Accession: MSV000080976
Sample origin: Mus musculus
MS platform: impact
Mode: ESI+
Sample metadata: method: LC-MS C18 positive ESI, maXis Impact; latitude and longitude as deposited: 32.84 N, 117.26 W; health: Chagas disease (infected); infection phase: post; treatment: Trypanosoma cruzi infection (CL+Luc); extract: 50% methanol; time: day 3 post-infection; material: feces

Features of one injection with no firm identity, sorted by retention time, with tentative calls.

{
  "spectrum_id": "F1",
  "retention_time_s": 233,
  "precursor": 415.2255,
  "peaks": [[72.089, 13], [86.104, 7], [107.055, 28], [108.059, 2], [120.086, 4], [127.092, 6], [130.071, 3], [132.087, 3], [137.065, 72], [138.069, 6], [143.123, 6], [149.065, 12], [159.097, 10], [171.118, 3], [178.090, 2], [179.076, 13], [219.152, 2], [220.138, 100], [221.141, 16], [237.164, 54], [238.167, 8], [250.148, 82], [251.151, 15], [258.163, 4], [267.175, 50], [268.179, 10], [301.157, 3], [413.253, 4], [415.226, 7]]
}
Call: The ion is C23H31N2O5+. A better scan would help confirm this. Much of the strong signal is not assigned to this ion.

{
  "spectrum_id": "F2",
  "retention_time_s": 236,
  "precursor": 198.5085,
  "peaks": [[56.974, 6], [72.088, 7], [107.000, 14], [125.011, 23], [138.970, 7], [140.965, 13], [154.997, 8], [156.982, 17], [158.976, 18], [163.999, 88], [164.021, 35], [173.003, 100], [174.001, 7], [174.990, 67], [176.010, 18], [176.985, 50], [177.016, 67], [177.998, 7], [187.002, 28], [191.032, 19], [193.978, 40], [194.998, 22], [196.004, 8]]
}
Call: Likely inorganic or metal-containing ion. A better scan would help confirm this. (p = 0.62)

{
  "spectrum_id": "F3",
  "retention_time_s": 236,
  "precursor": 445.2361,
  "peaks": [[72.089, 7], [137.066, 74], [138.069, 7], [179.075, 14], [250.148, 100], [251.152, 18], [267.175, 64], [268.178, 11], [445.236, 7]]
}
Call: [M+H]+ of C24H32N2O6; best candidate, uncertain: JBIR-94, COc1cc(CCC(=O)NCCCCNC(=O)CCc2ccc(O)c(OC)c2)ccc1O. (p = 0.67).
Annotated peaks: 445.236 = C24H33N2O6+ precursor; 267.175 = C19H23O+
Chance of each structure for C24H32N2O6 [M+H]+: JBIR-94, COc1cc(CCC(=O)NCCCCNC(=O)CCc2ccc(O)c(OC)c2)ccc1O (67%); other (33%)

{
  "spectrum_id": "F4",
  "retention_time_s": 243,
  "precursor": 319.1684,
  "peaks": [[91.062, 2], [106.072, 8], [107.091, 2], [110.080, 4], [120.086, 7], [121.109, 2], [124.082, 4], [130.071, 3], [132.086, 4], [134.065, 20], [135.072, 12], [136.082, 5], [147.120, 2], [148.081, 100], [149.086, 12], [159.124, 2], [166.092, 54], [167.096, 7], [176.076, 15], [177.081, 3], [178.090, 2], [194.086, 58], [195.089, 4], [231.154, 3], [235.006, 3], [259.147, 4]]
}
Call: The ion is C17H23N2O4+. A better scan would help confirm this. Much of the strong signal is not assigned to this ion.

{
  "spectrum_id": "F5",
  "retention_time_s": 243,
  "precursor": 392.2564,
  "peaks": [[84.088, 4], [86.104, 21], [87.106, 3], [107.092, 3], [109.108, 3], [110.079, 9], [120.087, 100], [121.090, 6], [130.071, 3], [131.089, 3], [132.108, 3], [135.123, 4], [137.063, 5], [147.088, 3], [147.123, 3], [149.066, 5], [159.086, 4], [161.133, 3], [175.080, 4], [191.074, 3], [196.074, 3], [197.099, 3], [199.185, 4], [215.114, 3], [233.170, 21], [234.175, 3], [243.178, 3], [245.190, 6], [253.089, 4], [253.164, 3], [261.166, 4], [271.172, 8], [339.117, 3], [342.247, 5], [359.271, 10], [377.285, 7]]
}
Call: Ion formula probably C21H34N3O4+. Much of the strong signal is not assigned to this ion.

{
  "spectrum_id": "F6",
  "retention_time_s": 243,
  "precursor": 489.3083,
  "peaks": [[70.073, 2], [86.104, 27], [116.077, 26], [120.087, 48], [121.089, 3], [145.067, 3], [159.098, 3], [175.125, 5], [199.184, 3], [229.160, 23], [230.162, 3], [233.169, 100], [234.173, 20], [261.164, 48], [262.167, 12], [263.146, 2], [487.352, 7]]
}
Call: C26H41N4O5+; most likely C26H40N4O5 as [M+H]+. No structure assigned. Much of the strong signal is not assigned to this ion.

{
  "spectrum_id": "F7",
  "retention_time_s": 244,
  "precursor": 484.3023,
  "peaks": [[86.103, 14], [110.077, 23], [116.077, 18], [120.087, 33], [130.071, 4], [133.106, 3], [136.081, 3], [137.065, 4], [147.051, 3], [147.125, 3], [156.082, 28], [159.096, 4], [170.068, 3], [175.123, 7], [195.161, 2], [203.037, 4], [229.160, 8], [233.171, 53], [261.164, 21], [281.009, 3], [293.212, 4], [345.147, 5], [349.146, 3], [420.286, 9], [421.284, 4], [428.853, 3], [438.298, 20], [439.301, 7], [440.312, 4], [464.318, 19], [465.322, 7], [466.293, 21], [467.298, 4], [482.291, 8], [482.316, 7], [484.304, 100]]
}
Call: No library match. No formula scored well. Mass differences fit H2O to 466.293, CH2O2 to 438.298, CH2O2 + H2O to 420.286. Small ions: 147.125 C5H15N4O+.

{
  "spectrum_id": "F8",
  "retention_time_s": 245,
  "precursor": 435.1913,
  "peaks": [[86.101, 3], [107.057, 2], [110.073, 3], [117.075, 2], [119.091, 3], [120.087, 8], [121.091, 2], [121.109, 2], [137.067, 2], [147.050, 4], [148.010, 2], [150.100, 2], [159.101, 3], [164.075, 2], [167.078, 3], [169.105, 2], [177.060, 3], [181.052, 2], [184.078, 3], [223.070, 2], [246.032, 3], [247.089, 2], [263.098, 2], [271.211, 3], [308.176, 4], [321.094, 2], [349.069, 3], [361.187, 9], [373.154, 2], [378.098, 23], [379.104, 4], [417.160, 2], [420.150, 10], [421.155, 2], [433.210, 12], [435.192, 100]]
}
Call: The ion is C23H28N2NaO5+. This ion alone may not settle the call.
